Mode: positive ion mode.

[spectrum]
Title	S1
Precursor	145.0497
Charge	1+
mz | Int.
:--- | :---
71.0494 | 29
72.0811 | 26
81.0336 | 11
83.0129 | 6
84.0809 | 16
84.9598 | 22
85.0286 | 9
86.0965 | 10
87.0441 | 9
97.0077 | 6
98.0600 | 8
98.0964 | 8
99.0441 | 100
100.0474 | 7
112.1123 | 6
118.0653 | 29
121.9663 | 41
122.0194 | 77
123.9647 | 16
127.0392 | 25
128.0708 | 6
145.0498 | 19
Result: Losses from the precursor: H2O to 127.0392, CH2O2 to 99.0441, CH2O2 + H2O to 81.0336, C2H2O3 to 71.0494. Fragments with one fitting formula: 87.0441 C4H7O2+, 85.0286 C4H5O2+, 83.0129 C4H3O2+, 71.0494 C4H7O+. tR 1.1 min.

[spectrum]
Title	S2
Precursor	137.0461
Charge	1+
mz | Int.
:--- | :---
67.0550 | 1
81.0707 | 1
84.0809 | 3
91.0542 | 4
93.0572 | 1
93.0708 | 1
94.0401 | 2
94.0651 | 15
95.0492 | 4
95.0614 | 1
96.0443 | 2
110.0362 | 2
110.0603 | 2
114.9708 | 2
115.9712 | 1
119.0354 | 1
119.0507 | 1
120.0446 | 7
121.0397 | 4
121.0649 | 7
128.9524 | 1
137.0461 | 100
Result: C5H5N4O+; most likely C5H4N4O as [M+H]+. No structure assigned. tR 0.9 min.

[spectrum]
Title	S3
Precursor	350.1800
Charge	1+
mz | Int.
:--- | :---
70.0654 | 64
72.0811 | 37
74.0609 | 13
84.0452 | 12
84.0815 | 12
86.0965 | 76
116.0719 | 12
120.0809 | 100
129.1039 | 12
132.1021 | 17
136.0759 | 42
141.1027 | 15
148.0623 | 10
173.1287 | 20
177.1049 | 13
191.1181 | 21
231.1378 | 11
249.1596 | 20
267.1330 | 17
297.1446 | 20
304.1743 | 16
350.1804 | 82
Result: Best ion formula, uncertain: C15H28NO8+. A better scan would help confirm this. Estimated probability 0.74. tR 0.9 min.
Assigned peaks: 350.1804 C15H28NO8+ precursor; 304.1743 C14H26NO6+ loss of CH2O2; 136.0759 C8H10NO+; 132.1021 C6H14NO2+; 120.0809 C8H10N+; 86.0965 C5H12N+; 84.0815 C5H10N+; 84.0452 C4H6NO+; 74.0609 C3H8NO+; 72.0811 C4H10N+; 70.0654 C4H8N+

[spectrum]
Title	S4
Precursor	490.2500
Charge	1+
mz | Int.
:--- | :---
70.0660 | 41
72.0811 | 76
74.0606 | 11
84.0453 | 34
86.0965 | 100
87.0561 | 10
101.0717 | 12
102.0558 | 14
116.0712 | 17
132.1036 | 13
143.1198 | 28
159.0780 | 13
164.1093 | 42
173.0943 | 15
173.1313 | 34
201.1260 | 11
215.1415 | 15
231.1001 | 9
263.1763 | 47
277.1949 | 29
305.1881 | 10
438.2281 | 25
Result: Fragments with one fitting formula: 116.0712 C5H10NO2+, 102.0558 C4H8NO2+, 101.0717 C4H9N2O+, 87.0561 C3H7N2O+, 86.0965 C5H12N+, 84.0453 C4H6NO+, 74.0606 C3H8NO+, 72.0811 C4H10N+, 70.0660 C4H8N+. Often a marker: 86.0965 (leucine or isoleucine immonium), 84.0453 (glutamate or glutamine fragment), 70.0660 (proline immonium); isomers are possible. tR 1.1 min.

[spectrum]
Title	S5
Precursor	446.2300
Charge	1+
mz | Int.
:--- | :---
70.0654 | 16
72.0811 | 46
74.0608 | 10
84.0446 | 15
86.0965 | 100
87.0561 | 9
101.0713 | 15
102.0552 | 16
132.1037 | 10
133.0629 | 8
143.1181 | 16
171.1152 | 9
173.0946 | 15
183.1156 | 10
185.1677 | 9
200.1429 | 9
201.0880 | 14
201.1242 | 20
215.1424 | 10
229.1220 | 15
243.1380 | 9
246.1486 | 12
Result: Fragments with one fitting formula: 102.0552 C4H8NO2+, 101.0713 C4H9N2O+, 87.0561 C3H7N2O+, 86.0965 C5H12N+, 84.0446 C4H6NO+, 74.0608 C3H8NO+, 72.0811 C4H10N+, 70.0654 C4H8N+. Often a marker: 86.0965 (leucine or isoleucine immonium), 70.0654 (proline immonium); isomers are possible. tR 1.0 min.

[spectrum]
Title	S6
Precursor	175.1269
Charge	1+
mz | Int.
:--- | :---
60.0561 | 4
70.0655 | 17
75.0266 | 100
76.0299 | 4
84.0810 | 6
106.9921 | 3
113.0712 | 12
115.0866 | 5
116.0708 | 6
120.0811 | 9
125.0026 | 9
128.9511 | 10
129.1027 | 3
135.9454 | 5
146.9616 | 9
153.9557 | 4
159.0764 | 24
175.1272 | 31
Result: Best ion formula, uncertain: C8H19N2S+. Estimated probability 0.72. tR 1.1 min.
Assigned peaks: 175.1272 C8H19N2S+ precursor; 84.0810 C5H10N+ loss of C3H9NS; 75.0266 C3H7S+ loss of C5H12N2; 70.0655 C4H8N+ loss of C4H11NS

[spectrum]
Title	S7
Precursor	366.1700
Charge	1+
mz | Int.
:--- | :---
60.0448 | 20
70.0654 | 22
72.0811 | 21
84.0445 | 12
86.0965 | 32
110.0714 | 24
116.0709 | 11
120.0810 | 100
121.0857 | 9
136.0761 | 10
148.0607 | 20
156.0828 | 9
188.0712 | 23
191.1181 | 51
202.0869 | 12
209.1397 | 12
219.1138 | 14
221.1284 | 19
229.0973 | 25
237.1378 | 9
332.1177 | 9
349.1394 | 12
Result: Fragments with one fitting formula: 136.0761 C8H10NO+, 120.0810 C8H10N+, 116.0709 C5H10NO2+, 86.0965 C5H12N+, 84.0445 C4H6NO+, 72.0811 C4H10N+, 70.0654 C4H8N+, 60.0448 C2H6NO+. Often a marker: 120.0810 (phenylalanine immonium), 86.0965 (leucine or isoleucine immonium), 70.0654 (proline immonium); isomers are possible. tR 1.0 min.

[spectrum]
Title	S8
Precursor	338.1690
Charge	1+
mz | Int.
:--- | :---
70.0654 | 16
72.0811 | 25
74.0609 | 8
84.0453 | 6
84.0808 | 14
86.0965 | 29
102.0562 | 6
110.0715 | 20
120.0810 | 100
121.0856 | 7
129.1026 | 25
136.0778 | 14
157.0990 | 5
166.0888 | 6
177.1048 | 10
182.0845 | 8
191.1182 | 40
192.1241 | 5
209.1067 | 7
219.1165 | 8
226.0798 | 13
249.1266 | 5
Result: [M+H]+ of C16H23N3O5; a weak lead is Thr-Ala-Phe, CC(NC(=O)C(N)C(C)O)C(=O)NC(Cc1ccccc1)C(=O)O or something close to it. Estimated probability 0.51. tR 1.0 min.
Assigned peaks: 209.1067 C14H13N2+ loss of C2H11NO5; 191.1182 C11H15N2O+ loss of C5H9NO4; 129.1026 C6H13N2O+; 120.0810 C8H10N+; 110.0715 C5H8N3+; 86.0965 C5H12N+; 84.0808 C5H10N+; 84.0453 C4H6NO+; 74.0609 C3H8NO+; 72.0811 C4H10N+; 70.0654 C4H8N+

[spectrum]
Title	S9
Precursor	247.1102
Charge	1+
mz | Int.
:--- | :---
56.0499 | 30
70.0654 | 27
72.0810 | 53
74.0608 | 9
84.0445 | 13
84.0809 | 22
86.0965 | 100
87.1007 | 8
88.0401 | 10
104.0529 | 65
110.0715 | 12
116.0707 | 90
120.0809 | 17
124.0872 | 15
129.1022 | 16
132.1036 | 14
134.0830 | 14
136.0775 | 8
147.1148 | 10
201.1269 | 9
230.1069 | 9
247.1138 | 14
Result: [M+H]+ of C10H18N2O3S; a weak lead is Methionylproline, CSCCC(N)C(=O)N1CCCC1C(=O)O or something close to it. Likely class: Carboxylic acids and derivatives. Estimated probability 0.70. tR 0.9 min.
Chance of each structure for C10H18N2O3S [M+H]+: 0.70 Methionylproline, CSCCC(N)C(=O)N1CCCC1C(=O)O; 0.30 not listed
Assigned peaks: 247.1138 C10H19N2O3S+ precursor; 134.0830 C8H10N2+•; 129.1022 C6H13N2O+ loss of C4H6O2S; 120.0809 C8H10N+ loss of C2H9NO3S; 116.0707 C5H10NO2+ loss of C5H9NOS; 104.0529 C4H10NS+ loss of C6H9NO3; 88.0401 C3H6NO2+ loss of C7H13NOS; 86.0965 C5H12N+ loss of C5H7NO3S; 84.0809 C5H10N+ loss of C5H9NO3S; 84.0445 C4H6NO+ loss of C6H13NO2S; 74.0608 C3H8NO+ loss of C7H11NO2S; 72.0810 C4H10N+ loss of C6H9NO3S; 70.0654 C4H8N+ loss of C6H11NO3S; 56.0499 C3H6N+ loss of C7H13NO3S

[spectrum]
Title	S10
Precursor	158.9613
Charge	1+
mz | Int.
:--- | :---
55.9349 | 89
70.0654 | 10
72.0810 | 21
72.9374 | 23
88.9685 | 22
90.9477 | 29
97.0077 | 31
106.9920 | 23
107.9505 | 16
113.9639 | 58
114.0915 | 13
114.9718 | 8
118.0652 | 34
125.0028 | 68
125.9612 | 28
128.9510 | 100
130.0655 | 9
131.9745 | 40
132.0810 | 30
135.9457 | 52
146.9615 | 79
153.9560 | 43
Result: Likely inorganic or metal-containing ion. Estimated probability 0.80. tR 1.1 min.

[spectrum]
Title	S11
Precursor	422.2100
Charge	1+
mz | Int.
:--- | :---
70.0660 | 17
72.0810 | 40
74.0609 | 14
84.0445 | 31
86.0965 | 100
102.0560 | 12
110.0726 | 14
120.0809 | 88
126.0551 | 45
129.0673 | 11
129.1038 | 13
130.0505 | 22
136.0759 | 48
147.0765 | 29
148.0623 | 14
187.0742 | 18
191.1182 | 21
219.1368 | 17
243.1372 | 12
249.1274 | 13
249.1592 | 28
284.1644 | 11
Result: Fragments with one fitting formula: 147.0765 C5H11N2O3+, 130.0505 C5H8NO3+, 120.0809 C8H10N+, 102.0560 C4H8NO2+, 86.0965 C5H12N+, 84.0445 C4H6NO+, 74.0609 C3H8NO+, 72.0810 C4H10N+, 70.0660 C4H8N+. Often a marker: 120.0809 (phenylalanine immonium), 86.0965 (leucine or isoleucine immonium), 84.0445 (glutamate or glutamine fragment); isomers are possible. Formula candidates: C21H32N3O4S+ 0.09. tR 1.0 min.

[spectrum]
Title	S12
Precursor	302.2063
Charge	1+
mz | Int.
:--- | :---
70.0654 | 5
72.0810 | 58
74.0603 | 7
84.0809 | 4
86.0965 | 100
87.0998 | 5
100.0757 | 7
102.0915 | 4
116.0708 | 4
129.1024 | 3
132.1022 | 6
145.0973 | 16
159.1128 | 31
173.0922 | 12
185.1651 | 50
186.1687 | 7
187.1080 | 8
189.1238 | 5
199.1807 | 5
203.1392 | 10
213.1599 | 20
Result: [M+H]+ of C14H27N3O4; a weak lead is Val-Ala-Ile, CCC(C)C(NC(=O)C(C)NC(=O)C(N)C(C)C)C(=O)O or something close to it. Likely class: Polypeptides. Estimated probability 0.51. tR 1.0 min.
Assigned peaks: 213.1599 C11H21N2O2+ loss of C3H7NO2; 203.1392 C9H19N2O3+ loss of C5H9NO; 199.1807 C11H23N2O+ loss of C3H5NO3; 189.1238 C8H17N2O3+ loss of C6H11NO; 187.1080 C8H15N2O3+ loss of C6H13NO; 185.1651 C10H21N2O+ loss of C4H7NO3; 173.0922 C7H13N2O3+ loss of C7H15NO; 159.1128 C7H15N2O2+ loss of C7H13NO2; 145.0973 C6H13N2O2+ loss of C8H15NO2; 132.1022 C6H14NO2+ loss of C8H14N2O2; 116.0708 C5H10NO2+ loss of C9H18N2O2; 100.0757 C5H10NO+; 86.0965 C5H12N+; 84.0809 C5H10N+; 74.0603 C3H8NO+; 72.0810 C4H10N+; 70.0654 C4H8N+

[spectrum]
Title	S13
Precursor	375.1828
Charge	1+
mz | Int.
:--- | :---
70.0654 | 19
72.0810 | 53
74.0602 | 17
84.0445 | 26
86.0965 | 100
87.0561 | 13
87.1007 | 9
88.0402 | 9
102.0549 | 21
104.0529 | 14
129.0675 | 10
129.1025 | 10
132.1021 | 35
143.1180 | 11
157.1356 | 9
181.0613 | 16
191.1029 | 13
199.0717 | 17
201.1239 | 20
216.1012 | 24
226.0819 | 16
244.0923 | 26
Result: Fragments with one fitting formula: 102.0549 C4H8NO2+, 88.0402 C3H6NO2+, 87.0561 C3H7N2O+, 86.0965 C5H12N+, 84.0445 C4H6NO+, 74.0602 C3H8NO+, 72.0810 C4H10N+, 70.0654 C4H8N+. Often a marker: 86.0965 (leucine or isoleucine immonium), 84.0445 (glutamate or glutamine fragment), 70.0654 (proline immonium); isomers are possible. tR 0.9 min.

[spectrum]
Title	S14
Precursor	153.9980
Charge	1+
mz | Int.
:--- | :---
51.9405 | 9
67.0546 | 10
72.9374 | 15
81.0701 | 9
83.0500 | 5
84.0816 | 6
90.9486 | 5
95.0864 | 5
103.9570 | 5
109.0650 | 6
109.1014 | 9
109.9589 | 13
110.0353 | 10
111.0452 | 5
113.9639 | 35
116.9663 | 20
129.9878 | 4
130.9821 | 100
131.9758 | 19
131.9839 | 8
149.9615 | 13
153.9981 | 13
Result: Likely inorganic or metal-containing ion. Estimated probability 0.80. tR 0.9 min.

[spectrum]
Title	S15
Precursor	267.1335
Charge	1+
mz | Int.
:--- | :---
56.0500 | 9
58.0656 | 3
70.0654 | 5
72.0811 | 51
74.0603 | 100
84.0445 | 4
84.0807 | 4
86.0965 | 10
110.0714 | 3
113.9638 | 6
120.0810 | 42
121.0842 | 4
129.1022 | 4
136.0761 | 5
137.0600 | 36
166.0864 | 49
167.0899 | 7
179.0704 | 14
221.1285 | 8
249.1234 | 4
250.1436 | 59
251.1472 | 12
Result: [M+H]+ of C13H18N2O4; probably H-Thr-Phe-OH, CC(O)C(N)C(=O)NC(Cc1ccccc1)C(=O)O or a near isomer. Likely class: Carboxylic acids and derivatives. Estimated probability 0.81. tR 1.1 min.
Chance of each structure for C13H18N2O4 [M+H]+: 0.81 H-Thr-Phe-OH, CC(O)C(N)C(=O)NC(Cc1ccccc1)C(=O)O; 0.19 not listed
Assigned peaks: 249.1234 C13H17N2O3+ loss of H2O; 221.1285 C12H17N2O2+ loss of CH2O2; 179.0704 C10H11O3+ loss of C3H8N2O; 166.0864 C9H12NO2+ loss of C4H7NO2; 137.0600 C8H9O2+ loss of C5H10N2O2; 136.0761 C8H10NO+ loss of C5H9NO3; 120.0810 C8H10N+ loss of C5H9NO4; 86.0965 C5H12N+ loss of C8H7NO4; 84.0807 C5H10N+ loss of C8H9NO4; 84.0445 C4H6NO+ loss of C9H13NO3; 74.0603 C3H8NO+ loss of C10H11NO3; 72.0811 C4H10N+ loss of C9H9NO4; 70.0654 C4H8N+ loss of C9H11NO4; 56.0500 C3H6N+

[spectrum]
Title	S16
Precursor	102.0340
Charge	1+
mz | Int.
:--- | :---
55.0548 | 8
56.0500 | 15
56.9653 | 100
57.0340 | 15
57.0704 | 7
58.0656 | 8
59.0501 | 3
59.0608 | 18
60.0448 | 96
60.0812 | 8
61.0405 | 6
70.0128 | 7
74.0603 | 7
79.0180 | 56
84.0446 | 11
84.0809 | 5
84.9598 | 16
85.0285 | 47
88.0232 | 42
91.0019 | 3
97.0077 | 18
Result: Unassigned. tR 0.9 min.

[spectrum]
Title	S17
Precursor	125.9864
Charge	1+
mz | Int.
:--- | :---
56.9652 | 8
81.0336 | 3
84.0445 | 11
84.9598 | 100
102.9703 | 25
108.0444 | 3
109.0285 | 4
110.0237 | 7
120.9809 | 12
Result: Reads as calcium adduct ion (CaC3H4NO2+). Estimated probability 0.65. tR 0.9 min.

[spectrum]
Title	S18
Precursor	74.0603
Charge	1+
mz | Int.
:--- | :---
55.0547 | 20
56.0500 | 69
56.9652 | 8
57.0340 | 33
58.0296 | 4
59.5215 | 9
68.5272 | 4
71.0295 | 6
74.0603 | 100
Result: C3H8NO+; most likely C3H7NO as [M+H]+. No structure assigned. Estimated probability 0.99. tR 1.0 min.
Chance of each structure for C3H7NO [M+H]+: 0.13 Aminoacetone, CC(=O)CN; 0.04 Propanamide, CCC(N)=O; 0.03 3-Aminopropanal, NCCC=O; 0.80 not listed
Assigned peaks: 74.0603 C3H8NO+ precursor; 58.0296 C2H4NO+ loss of CH4; 57.0340 C3H5O+ loss of NH3; 56.0500 C3H6N+ loss of H2O

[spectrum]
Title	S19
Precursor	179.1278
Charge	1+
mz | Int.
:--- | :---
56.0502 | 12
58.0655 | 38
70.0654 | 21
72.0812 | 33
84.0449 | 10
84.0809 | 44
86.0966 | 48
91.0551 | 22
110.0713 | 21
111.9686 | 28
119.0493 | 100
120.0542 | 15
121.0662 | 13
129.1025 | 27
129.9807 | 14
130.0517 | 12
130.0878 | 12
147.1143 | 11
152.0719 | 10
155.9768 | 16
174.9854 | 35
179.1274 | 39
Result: Fragments with one fitting formula: 86.0966 C5H12N+, 84.0809 C5H10N+, 72.0812 C4H10N+, 70.0654 C4H8N+, 58.0655 C3H8N+, 56.0502 C3H6N+. Often a marker: 86.0966 (leucine or isoleucine immonium), 84.0809 (lysine or pipecolate immonium), 70.0654 (proline immonium); isomers are possible. tR 1.0 min.

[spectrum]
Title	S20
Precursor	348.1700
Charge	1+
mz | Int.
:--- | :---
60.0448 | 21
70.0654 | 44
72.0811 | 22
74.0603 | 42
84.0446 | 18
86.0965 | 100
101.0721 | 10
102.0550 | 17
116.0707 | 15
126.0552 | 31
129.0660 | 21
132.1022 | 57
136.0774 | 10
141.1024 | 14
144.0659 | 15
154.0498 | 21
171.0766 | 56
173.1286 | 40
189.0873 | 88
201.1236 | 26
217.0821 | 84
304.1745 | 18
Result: Fragments with one fitting formula: 144.0659 C6H10NO3+, 132.1022 C6H14NO2+, 116.0707 C5H10NO2+, 102.0550 C4H8NO2+, 86.0965 C5H12N+, 84.0446 C4H6NO+, 74.0603 C3H8NO+, 72.0811 C4H10N+, 70.0654 C4H8N+, 60.0448 C2H6NO+. Often a marker: 86.0965 (leucine or isoleucine immonium), 84.0446 (glutamate or glutamine fragment), 70.0654 (proline immonium); isomers are possible. tR 1.0 min.

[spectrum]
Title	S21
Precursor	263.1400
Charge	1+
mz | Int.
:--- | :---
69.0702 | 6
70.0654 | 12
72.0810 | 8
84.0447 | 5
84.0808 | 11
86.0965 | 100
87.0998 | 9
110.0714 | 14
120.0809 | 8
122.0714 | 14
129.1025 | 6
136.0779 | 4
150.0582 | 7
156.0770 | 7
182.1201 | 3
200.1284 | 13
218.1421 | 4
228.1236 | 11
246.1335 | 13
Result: [M+H]+ of C11H22N2O3S; a weak lead is H-Ile-Met-OH, CCC(C)C(N)C(=O)NC(CCSC)C(=O)O or something close to it. Likely class: Carboxylic acids and derivatives. Estimated probability 0.67. tR 1.0 min.
Assigned peaks: 200.1284 C10H18NO3+ loss of CH5NS; 150.0582 C5H12NO2S+ loss of C6H11NO; 129.1025 C6H13N2O+ loss of C5H10O2S; 120.0809 C8H10N+ loss of C3H13NO3S; 86.0965 C5H12N+ loss of C6H11NO3S; 84.0808 C5H10N+ loss of C6H13NO3S; 84.0447 C4H6NO+ loss of C7H17NO2S; 72.0810 C4H10N+ loss of C7H13NO3S; 70.0654 C4H8N+ loss of C7H15NO3S; 69.0702 C5H9+ loss of C6H14N2O3S

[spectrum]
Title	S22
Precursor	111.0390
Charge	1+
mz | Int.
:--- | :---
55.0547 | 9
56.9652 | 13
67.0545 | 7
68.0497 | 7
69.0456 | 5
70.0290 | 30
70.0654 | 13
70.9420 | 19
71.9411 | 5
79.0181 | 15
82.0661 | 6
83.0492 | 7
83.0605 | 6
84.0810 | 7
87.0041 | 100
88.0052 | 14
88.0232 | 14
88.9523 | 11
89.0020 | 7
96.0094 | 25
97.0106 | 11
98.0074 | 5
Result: No annotation. tR 1.0 min.

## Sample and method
Species: Mus musculus
Acquired on: Q Exactive
Method: RPLC positive mode Q Exactive
Material: feces
Treatment: air (control)
Genotype: Ldlr knockout
Health: healthy
Time: age 14 weeks
Medium: high-fat diet
Study: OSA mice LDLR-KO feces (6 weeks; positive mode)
